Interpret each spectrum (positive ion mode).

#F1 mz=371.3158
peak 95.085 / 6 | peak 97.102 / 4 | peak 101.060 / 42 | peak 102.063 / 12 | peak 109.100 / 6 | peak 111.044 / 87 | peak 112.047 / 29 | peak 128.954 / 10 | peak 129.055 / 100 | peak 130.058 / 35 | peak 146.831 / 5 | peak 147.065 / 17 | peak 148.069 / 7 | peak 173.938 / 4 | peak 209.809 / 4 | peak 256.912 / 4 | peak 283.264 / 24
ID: Tentatively Di(2-ethylhexyl) adipate, CCCCC(CC)COC(=O)CCCCC(=O)OCC(CC)CCCC (C22H42O4, [M+H]+). Likely class: Fatty Acyls. RT 32.8 min.
Structure candidates for C22H42O4 [M+H]+, most likely first: Di(2-ethylhexyl) adipate, CCCCC(CC)COC(=O)CCCCC(=O)OCC(CC)CCCC (61%); Dioctyl adipate, CCCCCCCCOC(=O)CCCCC(=O)OCCCCCCCC (8%); something else (31%)
Assigned peaks: 95.085: C7H11+; 101.060: C5H9O2+; 109.100: C8H13+; 111.044: C6H7O2+; 129.055: C6H9O3+; 147.065: C6H11O4+; 283.264: C18H35O2+ (C4H8O2 lost)

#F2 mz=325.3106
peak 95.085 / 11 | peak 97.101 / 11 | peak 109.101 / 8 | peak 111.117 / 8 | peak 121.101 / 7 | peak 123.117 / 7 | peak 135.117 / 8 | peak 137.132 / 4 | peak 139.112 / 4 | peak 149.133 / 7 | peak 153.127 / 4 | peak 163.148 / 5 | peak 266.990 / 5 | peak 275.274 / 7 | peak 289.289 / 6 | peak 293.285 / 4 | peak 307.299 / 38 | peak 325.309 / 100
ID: C21H41O2+; most likely C21H40O2 as [M+H]+. No structure assigned. RT 33.0 min.
Assigned peaks: 95.085: C7H11+; 97.101: C7H13+; 109.101: C8H13+; 111.117: C8H15+; 121.101: C9H13+; 123.117: C9H15+; 135.117: C10H15+; 137.132: C10H17+; 139.112: C9H15O+; 149.133: C11H17+; 153.127: C10H17O+; 163.148: C12H19+; 275.274: C20H35+ (CH6O2 lost); 289.289: C21H37+ (2 H2O lost); 293.285: C20H37O+ (CH4O lost); 307.299: C21H39O+ (H2O lost); 325.309: C21H41O2+ precursor

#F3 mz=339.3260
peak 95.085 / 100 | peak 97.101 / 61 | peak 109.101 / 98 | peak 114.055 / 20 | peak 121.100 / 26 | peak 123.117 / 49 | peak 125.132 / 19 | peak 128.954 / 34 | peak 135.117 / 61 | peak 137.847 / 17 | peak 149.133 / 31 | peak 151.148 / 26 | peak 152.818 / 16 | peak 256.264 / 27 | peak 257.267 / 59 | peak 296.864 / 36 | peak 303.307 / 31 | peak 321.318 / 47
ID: C22H43O2+; most likely C22H42O2 as [M+H]+. No structure assigned. RT 33.2 min.
Assigned peaks: 95.085: C7H11+; 97.101: C7H13+; 109.101: C8H13+; 123.117: C9H15+; 125.132: C9H17+; 135.117: C10H15+; 149.133: C11H17+; 151.148: C11H19+

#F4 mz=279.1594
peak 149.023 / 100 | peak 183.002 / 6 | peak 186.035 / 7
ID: C16H23O4+; most likely C16H22O4 as [M+H]+. No structure assigned. Likely class: Benzene and substituted derivatives. RT 33.3 min.
Structure candidates for C16H22O4 [M+H]+, most likely first: Dibutyl phthalate, CCCCOC(=O)c1ccccc1C(=O)OCCCC (30%); Diisobutyl phthalate, CC(C)COC(=O)c1ccccc1C(=O)OCC(C)C (7%); Octyl hydrogen phthalate, CCCCCCCCOC(=O)c1ccccc1C(=O)O (6%); something else (57%)
Assigned peaks: 149.023: C8H5O3+

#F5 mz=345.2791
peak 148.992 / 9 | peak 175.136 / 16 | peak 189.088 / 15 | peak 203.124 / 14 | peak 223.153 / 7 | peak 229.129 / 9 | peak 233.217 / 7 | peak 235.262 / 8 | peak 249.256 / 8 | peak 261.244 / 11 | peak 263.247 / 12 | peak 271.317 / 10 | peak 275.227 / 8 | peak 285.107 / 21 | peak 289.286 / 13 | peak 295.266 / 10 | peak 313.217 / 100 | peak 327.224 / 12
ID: Ion formula C23H37O2+; adduct and structure open. A better scan would help confirm this. Much of the strong signal is not assigned to this ion. RT 33.4 min.

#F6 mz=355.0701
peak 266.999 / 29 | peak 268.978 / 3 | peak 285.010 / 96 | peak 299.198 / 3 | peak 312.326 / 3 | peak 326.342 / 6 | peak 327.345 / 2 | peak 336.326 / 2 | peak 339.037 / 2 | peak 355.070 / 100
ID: Likely siloxane background ion. RT 33.6 min.

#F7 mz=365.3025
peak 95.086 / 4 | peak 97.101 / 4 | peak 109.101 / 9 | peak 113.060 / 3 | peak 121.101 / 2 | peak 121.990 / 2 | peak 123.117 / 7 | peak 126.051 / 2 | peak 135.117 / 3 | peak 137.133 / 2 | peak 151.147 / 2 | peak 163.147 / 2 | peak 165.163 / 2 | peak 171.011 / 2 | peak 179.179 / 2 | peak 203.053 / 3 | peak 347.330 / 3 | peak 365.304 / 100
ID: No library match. No confident formula. By mass alone: 165.163 C12H21+, 137.133 C10H17+, 135.117 C10H15+, 123.117 C9H15+, 121.101 C9H13+, 113.060 C6H9O2+, 109.101 C8H13+, 97.101 C7H13+, 95.086 C7H11+. RT 33.9 min.

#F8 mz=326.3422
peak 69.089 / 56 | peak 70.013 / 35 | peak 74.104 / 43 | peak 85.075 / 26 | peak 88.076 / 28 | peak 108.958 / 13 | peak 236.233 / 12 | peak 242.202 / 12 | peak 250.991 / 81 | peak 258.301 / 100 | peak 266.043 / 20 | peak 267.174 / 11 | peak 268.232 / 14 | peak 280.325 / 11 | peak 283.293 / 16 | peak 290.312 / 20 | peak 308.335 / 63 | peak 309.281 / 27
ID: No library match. No confident formula. By mass alone: 88.076 C4H10NO+. RT 34.0 min.

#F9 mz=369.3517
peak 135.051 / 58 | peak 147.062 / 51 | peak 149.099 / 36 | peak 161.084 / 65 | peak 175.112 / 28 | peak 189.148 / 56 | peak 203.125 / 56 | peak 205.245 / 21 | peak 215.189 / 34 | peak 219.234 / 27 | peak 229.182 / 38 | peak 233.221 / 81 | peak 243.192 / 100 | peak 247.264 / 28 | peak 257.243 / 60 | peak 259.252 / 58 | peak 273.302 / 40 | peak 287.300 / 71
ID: Ion formula C27H45+; adduct and structure open. A better scan would help confirm this. Much of the strong signal is not assigned to this ion. RT 34.2 min.

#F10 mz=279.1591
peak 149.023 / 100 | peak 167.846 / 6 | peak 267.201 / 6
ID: C16H23O4+; most likely C16H22O4 as [M+H]+. No structure assigned. RT 34.3 min.
Structure candidates for C16H22O4 [M+H]+, most likely first: Dibutyl phthalate, CCCCOC(=O)c1ccccc1C(=O)OCCCC (30%); Diisobutyl phthalate, CC(C)COC(=O)c1ccccc1C(=O)OCC(C)C (7%); Octyl hydrogen phthalate, CCCCCCCCOC(=O)c1ccccc1C(=O)O (7%); something else (56%)
Assigned peaks: 149.023: C8H5O3+

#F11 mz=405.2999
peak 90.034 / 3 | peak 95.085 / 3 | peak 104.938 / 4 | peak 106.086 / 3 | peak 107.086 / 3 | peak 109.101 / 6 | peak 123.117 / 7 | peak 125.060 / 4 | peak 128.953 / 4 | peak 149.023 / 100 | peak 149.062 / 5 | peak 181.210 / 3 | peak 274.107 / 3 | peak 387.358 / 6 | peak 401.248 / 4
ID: Best ion formula, uncertain: C25H41O4+. Likely class: Benzene and substituted derivatives. RT 34.7 min.
Assigned peaks: 109.101: C8H13+; 123.117: C9H15+; 149.023: C8H5O3+

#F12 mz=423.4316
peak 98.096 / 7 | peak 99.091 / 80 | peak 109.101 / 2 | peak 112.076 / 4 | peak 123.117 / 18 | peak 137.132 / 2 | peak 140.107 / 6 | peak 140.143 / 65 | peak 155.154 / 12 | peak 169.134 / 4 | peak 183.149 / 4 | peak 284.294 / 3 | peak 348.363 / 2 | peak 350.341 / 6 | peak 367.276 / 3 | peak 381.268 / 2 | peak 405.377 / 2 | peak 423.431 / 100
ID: Tentatively N-(2,2,6,6-tetramethylpiperidin-4-yl)octadecanamide, CCCCCCCCCCCCCCCCCC(=O)NC1CC(C)(C)NC(C)(C)C1 or a related isomer (C27H54N2O, [M+H]+). RT 34.9 min.
Structure candidates for C27H54N2O [M+H]+, most likely first: N-(2,2,6,6-tetramethylpiperidin-4-yl)octadecanamide, CCCCCCCCCCCCCCCCCC(=O)NC1CC(C)(C)NC(C)(C)C1 (65%); something else (35%)
Assigned peaks: 98.096: C6H12N+; 99.091: C5H11N2+; 112.076: C6H10NO+; 123.117: C9H15+; 140.107: C8H14NO+; 140.143: C9H18N+; 155.154: C9H19N2+; 169.134: C9H17N2O+; 183.149: C10H19N2O+; 284.294: C18H38NO+; 350.341: C23H44NO+ (C4H11N lost); 423.431: C27H55N2O+ precursor

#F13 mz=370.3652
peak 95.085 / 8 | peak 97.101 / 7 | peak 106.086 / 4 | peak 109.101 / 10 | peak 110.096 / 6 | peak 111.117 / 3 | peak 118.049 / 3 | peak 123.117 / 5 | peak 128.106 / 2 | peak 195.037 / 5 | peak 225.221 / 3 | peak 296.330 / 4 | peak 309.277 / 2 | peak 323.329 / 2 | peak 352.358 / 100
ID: Tentatively 3-hydroxyoctadecanoyl amylamine, CCCCCCCCCCCCCCCC(O)CC(=O)NCCCCC or a related isomer (C23H47NO2, [M+H]+). RT 35.2 min.
Assigned peaks: 95.085: C7H11+; 97.101: C7H13+; 109.101: C8H13+; 110.096: C7H12N+; 123.117: C9H15+; 352.358: C23H46NO+ (H2O lost)

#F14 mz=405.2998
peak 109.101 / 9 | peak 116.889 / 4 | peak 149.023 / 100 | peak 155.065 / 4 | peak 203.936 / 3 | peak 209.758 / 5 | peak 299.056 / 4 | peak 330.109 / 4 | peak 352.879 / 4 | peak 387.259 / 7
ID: Best ion formula, uncertain: C25H41O4+. Likely class: Benzene and substituted derivatives. RT 35.7 min.
Structure candidates for C25H40O4 [M+H]+, most likely first: 2-O-(2-ethylhexyl) 1-O-nonyl benzene-1,2-dicarboxylate, CCCCCCCCCOC(=O)c1ccccc1C(=O)OCC(CC)CCCC (5%); CC(C)CCCCCCOC(=O)c1ccccc1C(=O)OCCCCCC(C)C (3%); 2-O-(6-methylheptyl) 1-O-nonyl benzene-1,2-dicarboxylate, CCCCCCCCCOC(=O)c1ccccc1C(=O)OCCCCCC(C)C (3%); 2-(5-ethyl-13-methyltetradecan-7-yl)oxycarbonylbenzoic acid, CCCCC(CC)CC(CCCCCC(C)C)OC(=O)c1ccccc1C(=O)O (3%); 2-(3,14-dimethylpentadecan-4-yloxycarbonyl)benzoic acid, CCC(C)C(CCCCCCCCCC(C)C)OC(=O)c1ccccc1C(=O)O (3%); something else (83%)
Assigned peaks: 109.101: C8H13+; 149.023: C8H5O3+

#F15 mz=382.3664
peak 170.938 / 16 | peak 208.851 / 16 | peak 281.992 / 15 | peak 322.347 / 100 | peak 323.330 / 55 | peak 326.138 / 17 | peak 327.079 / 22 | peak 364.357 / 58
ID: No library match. Formula candidates: C24H48NO2+ (55% of fragment height). The first would be C24H47NO2 as [M+H]+. Under C24H48NO2+: assigned ions: 364.357 C24H46NO+, 323.330 C22H43O+, 322.347 C22H44N+. Mass differences fit H2O to 364.357. RT 35.7 min.

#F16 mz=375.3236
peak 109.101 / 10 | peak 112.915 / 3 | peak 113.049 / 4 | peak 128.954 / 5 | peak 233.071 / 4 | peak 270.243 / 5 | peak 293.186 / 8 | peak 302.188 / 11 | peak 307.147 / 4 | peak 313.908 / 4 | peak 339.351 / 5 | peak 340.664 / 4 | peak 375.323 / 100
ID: Ion formula C23H44NaO2+; adduct and structure open. Another ion of the same compound would help confirm this. RT 35.7 min.

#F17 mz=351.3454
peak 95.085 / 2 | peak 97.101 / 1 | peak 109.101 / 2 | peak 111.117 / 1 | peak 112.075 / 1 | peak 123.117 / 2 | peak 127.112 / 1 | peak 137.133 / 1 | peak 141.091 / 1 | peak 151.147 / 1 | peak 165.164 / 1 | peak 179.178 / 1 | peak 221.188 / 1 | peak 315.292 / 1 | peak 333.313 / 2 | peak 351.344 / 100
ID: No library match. No confident formula. By mass alone: 141.091 C8H13O2+, 137.133 C10H17+, 127.112 C8H15O+, 123.117 C9H15+, 111.117 C8H15+, 109.101 C8H13+, 97.101 C7H13+, 95.085 C7H11+. RT 35.8 min.

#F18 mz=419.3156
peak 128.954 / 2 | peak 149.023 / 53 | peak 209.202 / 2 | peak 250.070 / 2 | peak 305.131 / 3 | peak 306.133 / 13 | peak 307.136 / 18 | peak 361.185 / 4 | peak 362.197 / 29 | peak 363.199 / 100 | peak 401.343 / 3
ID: Best ion formula, uncertain: C26H43O4+. The call may need more than this one scan. Much of the strong signal is not assigned to this ion. RT 36.5 min.

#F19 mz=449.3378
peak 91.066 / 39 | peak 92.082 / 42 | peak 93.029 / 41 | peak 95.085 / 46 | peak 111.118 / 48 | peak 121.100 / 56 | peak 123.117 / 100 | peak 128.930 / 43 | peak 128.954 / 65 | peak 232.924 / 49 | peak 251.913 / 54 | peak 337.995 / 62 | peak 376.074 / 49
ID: Best ion formula, uncertain: C26H45N2O4+. A better scan would help confirm this. RT 36.8 min.

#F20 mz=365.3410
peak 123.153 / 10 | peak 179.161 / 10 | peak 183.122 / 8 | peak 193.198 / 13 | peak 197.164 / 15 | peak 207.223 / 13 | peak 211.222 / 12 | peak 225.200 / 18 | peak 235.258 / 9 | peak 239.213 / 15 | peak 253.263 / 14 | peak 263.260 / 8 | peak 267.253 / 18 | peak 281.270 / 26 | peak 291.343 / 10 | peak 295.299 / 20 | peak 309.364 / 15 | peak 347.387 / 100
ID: Ion formula C24H45O2+; adduct and structure open. A better scan would help confirm this. Much of the strong signal is not assigned to this ion. RT 37.1 min.

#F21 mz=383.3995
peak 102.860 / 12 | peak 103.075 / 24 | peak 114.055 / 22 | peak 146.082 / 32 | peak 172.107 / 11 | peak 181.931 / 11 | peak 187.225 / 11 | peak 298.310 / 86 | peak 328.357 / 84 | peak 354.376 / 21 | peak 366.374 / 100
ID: C24H51N2O+; most likely C24H50N2O as [M+H]+. No structure assigned. A better scan would help confirm this. RT 37.2 min.
Structure candidates for C24H50N2O [M+H]+, most likely first: CCCCCCCCCCCCCCCCCCNCCCCNC(C)=O (10%); CCCCCCCCCCCCCCCCCCC(=O)NCCCCCN (in silico) (7%); N-(2-aminoethyl)docosanamide, CCCCCCCCCCCCCCCCCCCCCC(=O)NCCN (4%); something else (79%)
Assigned peaks: 298.310: C19H40NO+ (C5H11N lost); 328.357: C21H46NO+ (C3H5N lost); 366.374: C24H48NO+ (NH3 lost)

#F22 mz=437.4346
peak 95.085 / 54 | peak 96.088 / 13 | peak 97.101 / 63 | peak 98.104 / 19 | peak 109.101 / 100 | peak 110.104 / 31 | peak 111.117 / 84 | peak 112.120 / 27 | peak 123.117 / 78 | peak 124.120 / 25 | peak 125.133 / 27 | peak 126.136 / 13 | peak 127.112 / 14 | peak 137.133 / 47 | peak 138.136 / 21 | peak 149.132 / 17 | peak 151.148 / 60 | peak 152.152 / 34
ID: Best ion formula, uncertain: C29H57O2+. RT 37.5 min.
Assigned peaks: 95.085: C7H11+; 97.101: C7H13+; 109.101: C8H13+; 111.117: C8H15+; 123.117: C9H15+; 125.133: C9H17+; 127.112: C8H15O+; 137.133: C10H17+; 149.132: C11H17+; 151.148: C11H19+

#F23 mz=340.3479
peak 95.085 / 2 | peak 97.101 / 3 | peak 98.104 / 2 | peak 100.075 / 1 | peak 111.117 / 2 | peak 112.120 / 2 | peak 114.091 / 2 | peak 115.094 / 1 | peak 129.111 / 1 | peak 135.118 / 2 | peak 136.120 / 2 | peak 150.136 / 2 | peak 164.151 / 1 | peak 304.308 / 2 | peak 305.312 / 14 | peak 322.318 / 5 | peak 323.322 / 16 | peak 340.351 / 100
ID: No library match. No confident formula. Mass differences fit NH3 to 323.322, H2O + NH3 to 305.312. By mass alone: 114.091 C6H12NO+, 111.117 C8H15+, 97.101 C7H13+, 95.085 C7H11+. RT 37.6 min.

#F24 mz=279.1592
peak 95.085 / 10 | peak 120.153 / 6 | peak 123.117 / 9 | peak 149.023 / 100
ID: C16H23O4+; most likely C16H22O4 as [M+H]+. No structure assigned. Likely class: Benzene and substituted derivatives. RT 37.6 min.
Structure candidates for C16H22O4 [M+H]+, most likely first: Dibutyl phthalate, CCCCOC(=O)c1ccccc1C(=O)OCCCC (30%); Octyl hydrogen phthalate, CCCCCCCCOC(=O)c1ccccc1C(=O)O (4%); Diisobutyl phthalate, CC(C)COC(=O)c1ccccc1C(=O)OCC(C)C (4%); something else (62%)
Assigned peaks: 95.085: C7H11+; 123.117: C9H15+; 149.023: C8H5O3+

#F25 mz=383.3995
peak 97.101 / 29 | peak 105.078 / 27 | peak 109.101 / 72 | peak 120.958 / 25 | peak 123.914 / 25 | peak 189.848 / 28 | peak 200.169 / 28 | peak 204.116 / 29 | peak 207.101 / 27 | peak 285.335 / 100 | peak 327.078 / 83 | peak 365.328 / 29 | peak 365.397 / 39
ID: Ion formula C24H51N2O+; adduct and structure open. A better scan would help confirm this. RT 37.7 min.

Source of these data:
Organism: Homo sapiens
Mass spectrometer: LTQ Orbitrap Velos
Study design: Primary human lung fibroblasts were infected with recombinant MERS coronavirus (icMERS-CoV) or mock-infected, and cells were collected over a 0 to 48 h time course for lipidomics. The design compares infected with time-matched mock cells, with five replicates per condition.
Time: 36 h
Method: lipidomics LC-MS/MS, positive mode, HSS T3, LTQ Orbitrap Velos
Treatment: icMERS-CoV infection
Material: primary lung fibroblasts
Title: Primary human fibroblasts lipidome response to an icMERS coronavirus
